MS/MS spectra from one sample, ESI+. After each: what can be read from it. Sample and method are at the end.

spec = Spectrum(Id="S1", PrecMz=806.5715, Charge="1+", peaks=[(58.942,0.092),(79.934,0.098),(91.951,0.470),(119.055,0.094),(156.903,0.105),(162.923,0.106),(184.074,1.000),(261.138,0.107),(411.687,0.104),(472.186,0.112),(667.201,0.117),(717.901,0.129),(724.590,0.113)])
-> Assigned ions: 724.590 C46H78NO5+, 184.074 C5H15NO4P+. Probably PC 38:6, C46H80NO8P, as [M+H]+. Confidence 0.77. Retention time: 1027 s. Energy setting: 27.5.

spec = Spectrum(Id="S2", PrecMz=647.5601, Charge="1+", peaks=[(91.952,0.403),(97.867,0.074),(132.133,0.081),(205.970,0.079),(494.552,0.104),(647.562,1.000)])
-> Likely inorganic or metal-containing ion. Confidence 0.65. Retention time: 1057 s. Energy setting: 27.5.

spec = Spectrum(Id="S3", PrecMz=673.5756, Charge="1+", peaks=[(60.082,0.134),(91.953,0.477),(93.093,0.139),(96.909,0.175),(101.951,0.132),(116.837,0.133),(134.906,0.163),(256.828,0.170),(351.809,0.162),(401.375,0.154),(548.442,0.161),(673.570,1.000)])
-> Likely inorganic or metal-containing ion. Confidence 0.65. Retention time: 1060 s. Energy setting: 27.5.

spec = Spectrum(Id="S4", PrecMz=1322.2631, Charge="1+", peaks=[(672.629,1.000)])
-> Ion formula C84H166N2NaO6+; adduct and structure open. This ion alone may not settle the call. Much of the strong signal is not assigned to this ion. Retention time: 1079 s. Energy setting: 27.5.

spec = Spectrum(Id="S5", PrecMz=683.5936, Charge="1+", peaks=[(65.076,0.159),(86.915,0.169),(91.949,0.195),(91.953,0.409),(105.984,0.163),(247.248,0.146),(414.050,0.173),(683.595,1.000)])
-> Likely inorganic or metal-containing ion. Confidence 0.65. Retention time: 1080 s. Energy setting: 27.5.

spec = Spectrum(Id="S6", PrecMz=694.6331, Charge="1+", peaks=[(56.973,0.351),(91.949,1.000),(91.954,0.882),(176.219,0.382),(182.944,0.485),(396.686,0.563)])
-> Likely inorganic or metal-containing ion. Confidence 0.65. Retention time: 1080 s. Energy setting: 27.5.

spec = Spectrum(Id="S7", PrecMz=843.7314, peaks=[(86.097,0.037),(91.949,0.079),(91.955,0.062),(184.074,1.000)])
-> Probably SM 44:1;O2, C49H99N2O6P, as [M+H]+. Confidence 0.87. The spectrum may be mixed. Retention time: 1083 s. Energy setting: 27.5.

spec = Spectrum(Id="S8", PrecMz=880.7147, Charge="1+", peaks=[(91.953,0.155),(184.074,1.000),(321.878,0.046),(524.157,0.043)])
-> Probably PC O-44:4, C52H98NO7P, as [M+H]+. Confidence 0.81. Retention time: 1099 s. Energy setting: 27.5.

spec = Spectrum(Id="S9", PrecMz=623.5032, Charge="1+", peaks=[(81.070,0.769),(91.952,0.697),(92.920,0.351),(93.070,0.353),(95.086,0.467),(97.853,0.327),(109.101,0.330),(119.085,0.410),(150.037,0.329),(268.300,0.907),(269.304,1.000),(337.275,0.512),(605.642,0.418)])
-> Ion formula probably C39H68NaO4+. This ion alone may not settle the call. Much of the strong signal is not assigned to this ion. Retention time: 1099 s. Energy setting: 27.5.

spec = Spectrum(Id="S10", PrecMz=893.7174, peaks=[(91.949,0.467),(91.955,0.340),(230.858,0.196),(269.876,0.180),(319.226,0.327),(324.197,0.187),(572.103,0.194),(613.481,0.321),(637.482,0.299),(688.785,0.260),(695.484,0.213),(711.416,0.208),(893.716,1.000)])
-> Ion formula C55H98NaO7+; adduct and structure open. A better scan would help confirm this. Retention time: 1105 s. Energy setting: 27.5.

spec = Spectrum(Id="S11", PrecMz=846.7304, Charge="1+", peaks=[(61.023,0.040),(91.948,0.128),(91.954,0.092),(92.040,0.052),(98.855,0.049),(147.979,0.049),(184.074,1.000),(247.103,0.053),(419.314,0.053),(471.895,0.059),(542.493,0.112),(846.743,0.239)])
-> Peaks explained: 419.314 C26H43O4+, 184.074 C5H15NO4P+, 147.979 C3H3NO4P+. Tentatively the lipid PC O-41:0 (C49H100NO7P, [M+H]+). Confidence 0.60. The spectrum may be mixed. Retention time: 1109 s. Energy setting: 27.5.

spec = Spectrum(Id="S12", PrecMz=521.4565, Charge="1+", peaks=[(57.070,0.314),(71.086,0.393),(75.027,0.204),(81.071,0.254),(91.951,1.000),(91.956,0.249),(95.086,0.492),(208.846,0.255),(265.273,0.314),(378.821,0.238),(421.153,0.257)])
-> Ion formula C33H61O4+; adduct and structure open. A better scan would help confirm this. Much of the strong signal is not assigned to this ion. Retention time: 1125 s. Energy setting: 27.5.

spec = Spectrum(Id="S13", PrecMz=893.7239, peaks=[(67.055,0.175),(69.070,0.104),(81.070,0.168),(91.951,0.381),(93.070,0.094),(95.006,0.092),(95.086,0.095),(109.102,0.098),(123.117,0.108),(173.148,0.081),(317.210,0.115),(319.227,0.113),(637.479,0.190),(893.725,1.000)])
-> Ion formula C55H98NaO7+; adduct and structure open. Likely class: Glycerolipids. A better scan would help confirm this. Confidence 0.94. Retention time: 1127 s. Energy setting: 27.5.

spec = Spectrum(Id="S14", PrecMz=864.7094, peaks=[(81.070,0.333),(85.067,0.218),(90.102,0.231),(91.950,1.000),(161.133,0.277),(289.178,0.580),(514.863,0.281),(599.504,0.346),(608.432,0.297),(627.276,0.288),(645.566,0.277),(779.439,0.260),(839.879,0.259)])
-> Fragments: 608.432 C38H58NO5+, 599.504 C39H67O4+, 161.133 C12H17+, 81.070 C6H9+. Ion formula probably C55H94NO6+. Retention time: 1129 s. Energy setting: 27.5.

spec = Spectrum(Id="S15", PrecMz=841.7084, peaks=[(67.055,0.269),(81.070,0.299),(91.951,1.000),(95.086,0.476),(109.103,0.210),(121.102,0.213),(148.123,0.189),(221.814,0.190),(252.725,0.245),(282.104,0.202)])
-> Ion formula probably C53H94NO6+. What was isolated is the M+1 isotope of that ion. Retention time: 1150 s. Energy setting: 27.5.

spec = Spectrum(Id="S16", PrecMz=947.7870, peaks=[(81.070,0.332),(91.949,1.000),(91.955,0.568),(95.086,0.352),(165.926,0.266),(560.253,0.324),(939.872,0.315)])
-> Ion formula probably C60H103N2O6+. This ion alone may not settle the call. Much of the strong signal is not assigned to this ion. Retention time: 1158 s. Energy setting: 27.5.

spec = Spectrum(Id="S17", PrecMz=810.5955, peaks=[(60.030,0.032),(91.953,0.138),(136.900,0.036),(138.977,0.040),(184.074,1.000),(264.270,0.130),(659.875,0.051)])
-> Main product ions: 264.270 C18H34N+, 184.074 C5H15NO4P+. Likely formula C46H84NO8P ([M+H]+, ion C46H85NO8P+). Confidence 0.80. Retention time: 1166 s. Energy setting: 27.5.

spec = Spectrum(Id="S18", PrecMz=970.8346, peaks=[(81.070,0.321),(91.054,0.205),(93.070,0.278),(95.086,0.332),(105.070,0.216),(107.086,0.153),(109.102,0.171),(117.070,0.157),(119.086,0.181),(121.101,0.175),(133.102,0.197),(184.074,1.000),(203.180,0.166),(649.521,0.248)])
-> Fragments with one fitting formula: 95.086 C7H11+, 93.070 C7H9+, 81.070 C6H9+. The spectrum may be mixed. Retention time: 1166 s. Energy setting: 27.5.

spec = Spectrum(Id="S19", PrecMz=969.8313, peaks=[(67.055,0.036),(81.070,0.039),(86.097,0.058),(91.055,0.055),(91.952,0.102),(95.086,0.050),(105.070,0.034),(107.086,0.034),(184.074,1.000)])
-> Fragments with one fitting formula: 91.055 C7H7+, 86.097 C5H12N+. The spectrum may be mixed. Retention time: 1168 s. Energy setting: 27.5.

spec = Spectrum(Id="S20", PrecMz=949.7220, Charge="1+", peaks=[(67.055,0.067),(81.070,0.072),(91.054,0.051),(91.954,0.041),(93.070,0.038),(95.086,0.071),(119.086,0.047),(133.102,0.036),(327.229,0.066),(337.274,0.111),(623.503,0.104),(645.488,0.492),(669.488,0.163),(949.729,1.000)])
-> Fragment formulas: 95.086 C7H11+, 81.070 C6H9+. Likely formula C61H98O6 ([M+Na]+, ion C61H98NaO6+). Likely class: Glycerolipids. Confidence 0.80. Retention time: 1168 s. Energy setting: 27.5.

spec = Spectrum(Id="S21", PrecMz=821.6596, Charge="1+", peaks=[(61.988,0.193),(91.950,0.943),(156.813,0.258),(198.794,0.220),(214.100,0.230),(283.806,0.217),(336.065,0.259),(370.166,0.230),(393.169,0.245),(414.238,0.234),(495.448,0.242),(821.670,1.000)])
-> Ion formula probably C51H90NaO6+. A better scan would help confirm this. Retention time: 1171 s. Energy setting: 27.5.

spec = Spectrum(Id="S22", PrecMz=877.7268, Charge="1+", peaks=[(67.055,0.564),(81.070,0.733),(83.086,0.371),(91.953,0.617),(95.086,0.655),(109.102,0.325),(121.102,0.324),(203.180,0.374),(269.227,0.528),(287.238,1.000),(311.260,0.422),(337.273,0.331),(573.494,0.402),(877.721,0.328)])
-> Main product ions: 287.238 C20H31O+, 81.070 C6H9+. Ion formula probably C57H97O6+. Retention time: 1173 s. Energy setting: 27.5.

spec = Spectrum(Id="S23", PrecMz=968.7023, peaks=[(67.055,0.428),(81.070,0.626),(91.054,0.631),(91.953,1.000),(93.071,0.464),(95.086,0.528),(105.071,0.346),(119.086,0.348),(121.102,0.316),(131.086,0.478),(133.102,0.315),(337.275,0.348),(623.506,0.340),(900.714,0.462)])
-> Fragments with one fitting formula: 95.086 C7H11+, 91.054 C7H7+, 81.070 C6H9+. The spectrum may be mixed. Retention time: 1174 s. Energy setting: 27.5.

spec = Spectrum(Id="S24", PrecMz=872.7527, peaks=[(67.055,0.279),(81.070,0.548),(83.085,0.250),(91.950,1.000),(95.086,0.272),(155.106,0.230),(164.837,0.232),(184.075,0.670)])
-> Fragments with one fitting formula: 95.086 C7H11+, 81.070 C6H9+, 67.055 C5H7+. Retention time: 1174 s. Energy setting: 27.5.

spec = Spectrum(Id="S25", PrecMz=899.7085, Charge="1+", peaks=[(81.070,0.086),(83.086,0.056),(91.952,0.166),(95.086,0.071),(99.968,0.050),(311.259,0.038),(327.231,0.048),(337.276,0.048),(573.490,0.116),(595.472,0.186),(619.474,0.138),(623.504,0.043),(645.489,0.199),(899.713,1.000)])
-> Fragments: 337.276 C21H37O3+, 95.086 C7H11+, 83.086 C6H11+, 81.070 C6H9+. Ion formula probably C57H96NaO6+. Retention time: 1180 s. Energy setting: 27.5.

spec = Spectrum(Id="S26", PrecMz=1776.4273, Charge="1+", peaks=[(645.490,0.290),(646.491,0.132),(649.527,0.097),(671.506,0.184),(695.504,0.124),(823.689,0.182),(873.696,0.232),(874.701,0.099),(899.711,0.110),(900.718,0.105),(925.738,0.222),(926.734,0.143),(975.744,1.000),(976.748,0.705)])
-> Ion formula probably C114H192NaO12+. This ion alone may not settle the call. Much of the strong signal is not assigned to this ion. Retention time: 1180 s. Energy setting: 27.5.

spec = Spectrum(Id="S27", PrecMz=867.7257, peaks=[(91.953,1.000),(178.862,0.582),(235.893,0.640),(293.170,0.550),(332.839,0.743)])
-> Ion formula probably C55H96NO6+. What was isolated is the M+1 isotope of that ion. Retention time: 1181 s. Energy setting: 27.5.

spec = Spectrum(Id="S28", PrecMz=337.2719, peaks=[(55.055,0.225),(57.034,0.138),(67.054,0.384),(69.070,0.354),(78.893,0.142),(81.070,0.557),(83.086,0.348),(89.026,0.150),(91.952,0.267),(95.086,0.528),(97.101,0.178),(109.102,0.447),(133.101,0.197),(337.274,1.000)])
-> Main product ions: 109.102 C8H13+, 95.086 C7H11+, 81.070 C6H9+. Ion formula probably C21H37O3+. Possibly formed in the source. Confidence 0.80. Retention time: 1181 s. Energy setting: 27.5.

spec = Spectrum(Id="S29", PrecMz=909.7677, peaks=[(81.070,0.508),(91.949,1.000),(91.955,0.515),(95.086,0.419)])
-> Ion formula probably C57H101N2O6+. This ion alone may not settle the call. Much of the strong signal is not assigned to this ion. Retention time: 1184 s. Energy setting: 27.5.

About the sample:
Sample origin: Mus musculus
Acquired on: Thermo Q Exactive Orbitrap
Medium: high-fat diet
Material: blood plasma
Treatment: dimethyl fumarate
Run details: sample source: Plasma; chromatography: Reversed phase; Thermo Acclaim C30 (150 x 2.1mm,3um)
Project: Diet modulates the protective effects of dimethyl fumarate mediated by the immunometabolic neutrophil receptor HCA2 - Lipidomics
